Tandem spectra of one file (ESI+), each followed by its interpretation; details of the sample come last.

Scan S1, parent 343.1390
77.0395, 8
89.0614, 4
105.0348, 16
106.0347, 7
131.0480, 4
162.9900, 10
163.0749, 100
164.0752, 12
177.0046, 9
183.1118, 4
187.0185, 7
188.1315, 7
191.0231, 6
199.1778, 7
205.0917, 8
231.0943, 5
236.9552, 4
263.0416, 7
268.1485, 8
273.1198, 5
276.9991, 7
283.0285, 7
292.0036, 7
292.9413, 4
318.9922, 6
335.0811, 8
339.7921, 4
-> Precursor loses C6H12O6 to 163.0749. By mass alone: 77.0395 C6H5+. tR 114 s.

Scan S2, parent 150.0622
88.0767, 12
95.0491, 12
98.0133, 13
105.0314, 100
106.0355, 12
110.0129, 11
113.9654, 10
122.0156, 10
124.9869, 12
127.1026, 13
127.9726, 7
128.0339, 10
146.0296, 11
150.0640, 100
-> Not annotated. tR 126 s.

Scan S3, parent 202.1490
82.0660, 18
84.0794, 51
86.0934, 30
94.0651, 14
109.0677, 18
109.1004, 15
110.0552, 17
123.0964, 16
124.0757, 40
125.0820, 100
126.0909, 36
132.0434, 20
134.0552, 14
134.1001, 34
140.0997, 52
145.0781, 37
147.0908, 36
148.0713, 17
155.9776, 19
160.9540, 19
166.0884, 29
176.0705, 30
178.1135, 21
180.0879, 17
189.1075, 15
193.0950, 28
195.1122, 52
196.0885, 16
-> Unknown. tR 144 s.

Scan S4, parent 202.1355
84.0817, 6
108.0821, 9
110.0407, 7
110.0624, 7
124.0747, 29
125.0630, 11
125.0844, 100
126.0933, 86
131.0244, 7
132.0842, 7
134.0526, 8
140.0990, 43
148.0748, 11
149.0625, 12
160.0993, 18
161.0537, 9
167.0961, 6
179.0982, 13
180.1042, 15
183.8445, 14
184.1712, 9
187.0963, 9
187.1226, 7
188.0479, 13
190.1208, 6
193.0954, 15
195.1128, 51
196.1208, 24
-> By mass alone: 108.0821 C7H10N+, 84.0817 C5H10N+. tR 153 s.

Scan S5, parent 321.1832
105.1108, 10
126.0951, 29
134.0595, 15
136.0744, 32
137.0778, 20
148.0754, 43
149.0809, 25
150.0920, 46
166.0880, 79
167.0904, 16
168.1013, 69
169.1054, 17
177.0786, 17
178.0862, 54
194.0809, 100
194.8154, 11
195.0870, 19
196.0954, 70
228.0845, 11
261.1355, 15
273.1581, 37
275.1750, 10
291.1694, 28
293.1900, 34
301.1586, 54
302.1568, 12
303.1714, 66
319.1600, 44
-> Tentative composition C17H25N2O4+. tR 199 s.
Annotated peaks: 134.0595 C8H8NO+; 148.0754 C9H10NO+; 149.0809 C6H13O4+; 150.0920 C9H12NO+; 168.1013 C9H14NO2+; 178.0862 C10H12NO2+; 194.0809 C10H12NO3+; 196.0954 C10H14NO3+; 273.1581 C16H21N2O2+ loss of CH4O2; 275.1750 C16H23N2O2+ loss of CH2O2; 291.1694 C16H23N2O3+ loss of CH2O; 303.1714 C17H23N2O3+ loss of H2O

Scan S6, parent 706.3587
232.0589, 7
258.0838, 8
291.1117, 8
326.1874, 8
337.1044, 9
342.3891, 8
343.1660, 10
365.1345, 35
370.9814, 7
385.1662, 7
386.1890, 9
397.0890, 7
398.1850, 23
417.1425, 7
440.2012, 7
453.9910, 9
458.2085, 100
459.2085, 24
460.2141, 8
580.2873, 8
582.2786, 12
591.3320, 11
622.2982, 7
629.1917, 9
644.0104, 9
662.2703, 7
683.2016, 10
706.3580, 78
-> Ranked ion formulas (unconfirmed): C33H57NO13P+ (score 0.15, explains 80%). tR 235 s.

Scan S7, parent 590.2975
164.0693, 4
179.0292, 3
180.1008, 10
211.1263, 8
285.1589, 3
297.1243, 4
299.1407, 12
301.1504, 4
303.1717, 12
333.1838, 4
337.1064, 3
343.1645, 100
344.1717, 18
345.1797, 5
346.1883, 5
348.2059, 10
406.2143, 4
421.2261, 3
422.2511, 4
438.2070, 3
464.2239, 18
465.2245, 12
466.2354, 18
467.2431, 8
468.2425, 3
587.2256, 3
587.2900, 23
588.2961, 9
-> Tentative composition C32H40N5O6+. tR 284 s.
Annotated peaks: 299.1407 C17H19N2O3+; 301.1504 C12H21N4O5+; 303.1717 C17H23N2O3+; 343.1645 C19H23N2O4+; 344.1717 C17H22N5O3+; 346.1883 C17H24N5O3+; 465.2245 C28H33O6+

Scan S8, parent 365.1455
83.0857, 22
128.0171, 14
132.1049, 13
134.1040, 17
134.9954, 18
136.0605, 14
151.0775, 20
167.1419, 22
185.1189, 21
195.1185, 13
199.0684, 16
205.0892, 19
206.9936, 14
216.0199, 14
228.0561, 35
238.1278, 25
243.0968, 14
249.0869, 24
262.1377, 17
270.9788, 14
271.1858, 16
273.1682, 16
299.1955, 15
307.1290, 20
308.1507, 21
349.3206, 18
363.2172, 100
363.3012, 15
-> By mass alone: 83.0857 C6H11+. tR 341 s.

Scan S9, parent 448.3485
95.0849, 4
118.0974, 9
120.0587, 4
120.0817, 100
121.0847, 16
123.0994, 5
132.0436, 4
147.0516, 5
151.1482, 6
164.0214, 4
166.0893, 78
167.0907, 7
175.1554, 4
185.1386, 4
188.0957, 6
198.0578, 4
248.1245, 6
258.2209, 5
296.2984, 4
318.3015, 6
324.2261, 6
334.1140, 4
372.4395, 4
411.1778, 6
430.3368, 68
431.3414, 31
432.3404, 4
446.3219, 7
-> Precursor loses H2O to 430.3368. By mass alone: 151.1482 C11H19+, 120.0817 C8H10N+, 118.0974 C4H12N3O+. Commonly read as 120.0817 (phenylalanine immonium), though other structures fit. Ranked ion formulas (unconfirmed): C24H50NO4S+ (score 0.09, explains 63%). tR 387 s.

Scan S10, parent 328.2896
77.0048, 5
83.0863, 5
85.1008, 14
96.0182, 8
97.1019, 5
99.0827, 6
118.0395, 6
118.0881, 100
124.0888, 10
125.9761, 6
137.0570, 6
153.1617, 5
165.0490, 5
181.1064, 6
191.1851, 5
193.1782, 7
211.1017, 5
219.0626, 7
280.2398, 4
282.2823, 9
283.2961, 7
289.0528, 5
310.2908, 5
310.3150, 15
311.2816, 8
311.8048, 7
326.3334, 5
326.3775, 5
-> By mass alone: 97.1019 C7H13+, 96.0182 C3H2N3O+, 85.1008 C6H13+. tR 398 s.

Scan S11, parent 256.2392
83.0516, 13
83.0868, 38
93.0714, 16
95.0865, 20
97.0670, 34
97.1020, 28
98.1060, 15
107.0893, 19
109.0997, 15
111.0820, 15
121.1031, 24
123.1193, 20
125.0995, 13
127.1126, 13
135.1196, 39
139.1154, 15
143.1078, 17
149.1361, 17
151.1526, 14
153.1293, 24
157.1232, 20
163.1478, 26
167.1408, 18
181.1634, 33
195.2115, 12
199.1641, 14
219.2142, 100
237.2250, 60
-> By mass alone: 127.1126 C8H15O+, 97.1020 C7H13+, 95.0865 C7H11+, 83.0868 C6H11+. tR 418 s.

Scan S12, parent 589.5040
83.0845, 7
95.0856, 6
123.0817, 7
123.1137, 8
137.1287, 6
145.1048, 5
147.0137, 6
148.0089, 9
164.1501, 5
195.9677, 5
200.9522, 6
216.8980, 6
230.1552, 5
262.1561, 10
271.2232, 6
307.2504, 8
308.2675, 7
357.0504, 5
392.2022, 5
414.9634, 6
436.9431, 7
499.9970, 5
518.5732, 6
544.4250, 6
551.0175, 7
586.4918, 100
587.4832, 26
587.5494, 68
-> By mass alone: 123.0817 C8H11O+, 95.0856 C7H11+, 83.0845 C6H11+. tR 610 s.

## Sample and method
Organism: Homo sapiens
Mass spectrometer: impact
Clinical group: healthy
Extract: ethanol-water (9:1)
Time: day 24
Method: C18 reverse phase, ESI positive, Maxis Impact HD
Material: feces
Project: Malawi Legume Study
Repository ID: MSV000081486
